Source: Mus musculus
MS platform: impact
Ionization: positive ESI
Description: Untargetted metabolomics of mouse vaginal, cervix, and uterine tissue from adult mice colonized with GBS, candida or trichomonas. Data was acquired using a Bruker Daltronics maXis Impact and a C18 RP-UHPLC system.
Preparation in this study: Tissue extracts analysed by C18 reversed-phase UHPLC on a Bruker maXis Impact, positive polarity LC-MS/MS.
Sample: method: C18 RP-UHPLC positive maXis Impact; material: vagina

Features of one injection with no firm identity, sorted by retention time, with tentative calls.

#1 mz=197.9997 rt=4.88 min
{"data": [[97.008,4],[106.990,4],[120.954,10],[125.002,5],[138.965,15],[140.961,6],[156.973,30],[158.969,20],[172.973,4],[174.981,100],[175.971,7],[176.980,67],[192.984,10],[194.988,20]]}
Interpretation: Likely inorganic or metal-containing ion.

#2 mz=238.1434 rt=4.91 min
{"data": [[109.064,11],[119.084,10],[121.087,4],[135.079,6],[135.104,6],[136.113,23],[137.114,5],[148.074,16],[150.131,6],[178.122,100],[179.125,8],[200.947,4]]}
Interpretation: Ion C13H20NO3+, likely [M+H]+ of C13H19NO3; structure open. A better scan would help confirm this.
Fragment ions: 109.064 C7H9O+ (C6H11NO2 lost); 178.122 C11H16NO+ (C2H4O2 lost)

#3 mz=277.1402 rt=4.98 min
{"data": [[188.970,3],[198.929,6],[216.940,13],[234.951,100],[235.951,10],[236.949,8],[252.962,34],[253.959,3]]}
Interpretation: Likely inorganic or metal-containing ion.

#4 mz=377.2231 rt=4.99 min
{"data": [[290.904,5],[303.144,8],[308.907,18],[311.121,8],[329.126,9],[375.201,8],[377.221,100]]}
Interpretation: Ion formula probably C24H29N2O2+. A better scan would help confirm this.

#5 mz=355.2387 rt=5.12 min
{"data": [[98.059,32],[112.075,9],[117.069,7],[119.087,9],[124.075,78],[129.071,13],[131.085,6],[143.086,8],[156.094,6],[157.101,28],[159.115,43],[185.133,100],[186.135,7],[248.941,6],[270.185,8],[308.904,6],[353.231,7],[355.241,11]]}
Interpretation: Ion formula probably C22H31N2O2+.
Fragment ions: 98.059 C5H8NO+; 112.075 C6H10NO+; 117.069 C9H9+; 124.075 C7H10NO+; 131.085 C10H11+; 143.086 C11H11+; 157.101 C12H13+ (C10H18N2O2 lost); 185.133 C14H17+ (C8H14N2O2 lost); 270.185 C18H24NO+ (C4H7NO lost); 355.241 precursor

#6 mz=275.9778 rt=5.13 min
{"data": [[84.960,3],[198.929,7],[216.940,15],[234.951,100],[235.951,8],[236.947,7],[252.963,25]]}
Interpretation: Likely inorganic or metal-containing ion.

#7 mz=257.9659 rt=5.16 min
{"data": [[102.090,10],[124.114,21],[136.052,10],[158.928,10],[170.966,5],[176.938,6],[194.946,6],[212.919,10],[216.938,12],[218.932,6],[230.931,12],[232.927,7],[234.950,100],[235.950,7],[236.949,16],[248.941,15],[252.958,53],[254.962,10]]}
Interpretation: Likely inorganic or metal-containing ion.

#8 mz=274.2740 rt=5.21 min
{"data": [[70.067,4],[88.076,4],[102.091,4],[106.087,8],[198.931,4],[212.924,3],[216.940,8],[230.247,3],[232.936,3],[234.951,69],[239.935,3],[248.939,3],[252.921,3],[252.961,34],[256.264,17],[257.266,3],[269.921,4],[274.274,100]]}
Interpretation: Composition C16H36NO2+; not identified further.

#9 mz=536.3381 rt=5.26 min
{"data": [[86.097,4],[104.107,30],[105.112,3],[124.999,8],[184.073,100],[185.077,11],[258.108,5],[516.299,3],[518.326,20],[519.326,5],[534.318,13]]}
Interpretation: Precursor loses H2O to 518.326. Small ions: 104.107 C5H14NO+. Possible markers: 104.107 (choline).

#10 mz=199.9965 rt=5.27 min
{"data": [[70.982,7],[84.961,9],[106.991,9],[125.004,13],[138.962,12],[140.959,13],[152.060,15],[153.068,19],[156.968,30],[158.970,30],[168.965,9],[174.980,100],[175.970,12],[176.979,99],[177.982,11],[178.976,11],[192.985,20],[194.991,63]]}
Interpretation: Likely inorganic or metal-containing ion.

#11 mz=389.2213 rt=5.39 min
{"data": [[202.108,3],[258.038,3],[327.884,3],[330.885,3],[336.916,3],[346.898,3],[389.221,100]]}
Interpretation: Ion formula probably C23H30N2NaO2+. A better scan would help confirm this.

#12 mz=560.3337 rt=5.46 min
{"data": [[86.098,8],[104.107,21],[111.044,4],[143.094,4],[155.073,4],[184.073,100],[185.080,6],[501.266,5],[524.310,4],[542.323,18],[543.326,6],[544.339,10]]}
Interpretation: Likely the lipid LPC 20:4;O (C28H50NO8P, [M+H]+).
Fragment ions: 104.107 C5H14NO+; 184.073 C5H15NO4P+; 542.323 C28H49NO7P+ (H2O lost)

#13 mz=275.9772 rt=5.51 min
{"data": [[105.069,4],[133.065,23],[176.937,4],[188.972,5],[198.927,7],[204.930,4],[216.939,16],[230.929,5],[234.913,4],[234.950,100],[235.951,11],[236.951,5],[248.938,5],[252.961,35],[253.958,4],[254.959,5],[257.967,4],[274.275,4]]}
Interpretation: Likely inorganic or metal-containing ion.

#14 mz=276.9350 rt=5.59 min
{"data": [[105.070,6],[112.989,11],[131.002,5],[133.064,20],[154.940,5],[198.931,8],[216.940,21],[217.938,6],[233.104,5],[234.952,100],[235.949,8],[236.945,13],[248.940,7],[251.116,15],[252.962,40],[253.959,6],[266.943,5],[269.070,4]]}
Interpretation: Likely inorganic or metal-containing ion.

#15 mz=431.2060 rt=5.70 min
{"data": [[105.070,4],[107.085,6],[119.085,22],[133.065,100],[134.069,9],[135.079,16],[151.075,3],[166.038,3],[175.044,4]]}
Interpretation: Ion formula probably C24H31O7+.
Fragment ions: 107.085 C8H11+; 119.085 C9H11+; 133.065 C9H9O+; 135.079 C9H11O+
